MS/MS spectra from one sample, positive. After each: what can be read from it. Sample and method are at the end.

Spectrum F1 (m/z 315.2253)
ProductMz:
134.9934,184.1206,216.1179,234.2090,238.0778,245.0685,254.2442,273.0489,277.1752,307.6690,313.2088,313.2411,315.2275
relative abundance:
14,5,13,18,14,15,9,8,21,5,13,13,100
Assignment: Tentative composition C14H32N2NaO4+. Another ion of the same compound would help confirm this. It comes off at 8.9 min.

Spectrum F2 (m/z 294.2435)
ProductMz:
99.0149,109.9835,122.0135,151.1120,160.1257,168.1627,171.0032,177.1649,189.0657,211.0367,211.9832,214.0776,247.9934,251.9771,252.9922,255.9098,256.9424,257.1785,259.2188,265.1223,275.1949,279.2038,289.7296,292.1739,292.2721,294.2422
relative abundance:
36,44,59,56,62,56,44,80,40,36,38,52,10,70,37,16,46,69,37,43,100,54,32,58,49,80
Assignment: Tentative composition C16H33NNaO2+. Another ion of the same compound would help confirm this. Some main peaks are unassigned, so the spectrum may be mixed. It comes off at 5.0 min.

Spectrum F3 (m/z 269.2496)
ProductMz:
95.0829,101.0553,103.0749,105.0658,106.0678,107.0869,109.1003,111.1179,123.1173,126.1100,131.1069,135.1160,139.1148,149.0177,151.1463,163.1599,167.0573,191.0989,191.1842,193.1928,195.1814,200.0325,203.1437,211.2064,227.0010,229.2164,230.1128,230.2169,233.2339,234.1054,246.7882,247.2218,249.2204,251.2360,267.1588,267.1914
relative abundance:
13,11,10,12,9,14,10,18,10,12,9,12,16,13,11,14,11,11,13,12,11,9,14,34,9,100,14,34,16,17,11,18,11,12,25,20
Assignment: Tentative composition C17H33O2+. Some main peaks are unassigned, so the spectrum may be mixed. It comes off at 7.1 min.

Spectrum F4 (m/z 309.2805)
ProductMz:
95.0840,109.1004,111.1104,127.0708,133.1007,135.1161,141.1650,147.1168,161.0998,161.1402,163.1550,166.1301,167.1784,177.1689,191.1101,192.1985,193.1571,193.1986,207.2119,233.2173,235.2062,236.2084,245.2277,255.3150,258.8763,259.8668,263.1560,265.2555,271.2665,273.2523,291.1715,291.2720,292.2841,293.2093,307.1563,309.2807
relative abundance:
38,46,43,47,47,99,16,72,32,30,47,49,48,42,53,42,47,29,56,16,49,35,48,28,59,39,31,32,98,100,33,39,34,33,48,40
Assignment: Tentative composition C20H37O2+. Some main peaks are unassigned, so the spectrum may be mixed. It comes off at 8.1 min.

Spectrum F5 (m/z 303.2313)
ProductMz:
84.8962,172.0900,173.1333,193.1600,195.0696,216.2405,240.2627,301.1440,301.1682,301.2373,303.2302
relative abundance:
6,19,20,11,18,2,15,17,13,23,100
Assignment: Tentative composition C18H32NaO2+. Another ion of the same compound would help confirm this. Some main peaks are unassigned, so the spectrum may be mixed. It comes off at 7.6 min.

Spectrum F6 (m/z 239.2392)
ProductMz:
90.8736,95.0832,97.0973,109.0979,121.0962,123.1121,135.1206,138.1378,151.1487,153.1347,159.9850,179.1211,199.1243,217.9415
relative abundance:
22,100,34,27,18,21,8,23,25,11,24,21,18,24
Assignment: Tentative composition C16H31O+. Some main peaks are unassigned, so the spectrum may be mixed. It comes off at 7.8 min.

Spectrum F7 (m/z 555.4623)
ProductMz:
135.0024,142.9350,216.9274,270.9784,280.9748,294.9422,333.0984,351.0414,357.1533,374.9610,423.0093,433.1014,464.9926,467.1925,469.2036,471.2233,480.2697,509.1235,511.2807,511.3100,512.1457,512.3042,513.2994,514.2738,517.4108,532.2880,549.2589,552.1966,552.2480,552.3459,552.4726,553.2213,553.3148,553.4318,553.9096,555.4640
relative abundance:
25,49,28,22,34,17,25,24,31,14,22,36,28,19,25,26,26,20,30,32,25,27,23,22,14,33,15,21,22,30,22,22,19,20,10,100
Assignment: Tentative composition C33H63O6+. Some main peaks are unassigned, so the spectrum may be mixed. It comes off at 9.8 min.

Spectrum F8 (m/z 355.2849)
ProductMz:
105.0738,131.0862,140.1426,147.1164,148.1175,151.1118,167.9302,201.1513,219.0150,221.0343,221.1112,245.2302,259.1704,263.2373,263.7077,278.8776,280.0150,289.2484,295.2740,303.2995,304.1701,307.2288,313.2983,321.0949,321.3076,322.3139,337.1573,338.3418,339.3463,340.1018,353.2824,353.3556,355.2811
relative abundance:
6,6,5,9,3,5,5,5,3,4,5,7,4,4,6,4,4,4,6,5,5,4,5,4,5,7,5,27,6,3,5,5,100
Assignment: Tentative composition C21H39O4+. It comes off at 7.2 min.

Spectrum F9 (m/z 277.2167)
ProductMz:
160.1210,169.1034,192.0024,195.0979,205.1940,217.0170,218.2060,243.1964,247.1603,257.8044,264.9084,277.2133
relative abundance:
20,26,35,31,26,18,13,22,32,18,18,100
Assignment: Tentative composition C18H29O2+. Another ion of the same compound would help confirm this. Some main peaks are unassigned, so the spectrum may be mixed. It comes off at 7.3 min.

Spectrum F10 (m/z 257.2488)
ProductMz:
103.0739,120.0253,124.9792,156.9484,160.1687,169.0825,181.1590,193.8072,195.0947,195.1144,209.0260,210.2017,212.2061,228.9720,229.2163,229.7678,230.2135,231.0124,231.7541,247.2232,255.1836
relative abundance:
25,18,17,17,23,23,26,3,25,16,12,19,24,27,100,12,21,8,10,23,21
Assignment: [M+H]+ of C16H32O2; a weak lead is Ethyl myristate, CCCCCCCCCCCCCC(=O)OCC or something close to it. Some main peaks are unassigned, so the spectrum may be mixed. It comes off at 8.5 min.

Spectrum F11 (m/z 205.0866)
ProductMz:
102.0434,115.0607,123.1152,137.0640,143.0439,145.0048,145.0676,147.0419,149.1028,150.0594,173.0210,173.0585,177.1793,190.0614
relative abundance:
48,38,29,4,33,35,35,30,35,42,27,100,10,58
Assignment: Tentative composition C12H13O3+. Some main peaks are unassigned, so the spectrum may be mixed. It comes off at 3.7 min.

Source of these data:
Species: Homo sapiens
Acquired on: maXis
Preparation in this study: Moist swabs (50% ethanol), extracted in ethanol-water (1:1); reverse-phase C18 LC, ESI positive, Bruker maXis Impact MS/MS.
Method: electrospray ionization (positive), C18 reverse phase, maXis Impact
Extract: ethanol-water (1:1)
Material: skin swab
Clinical group: healthy
Dataset: 3D molecular analysis of skin surface -man -Woman. MS/MS Data
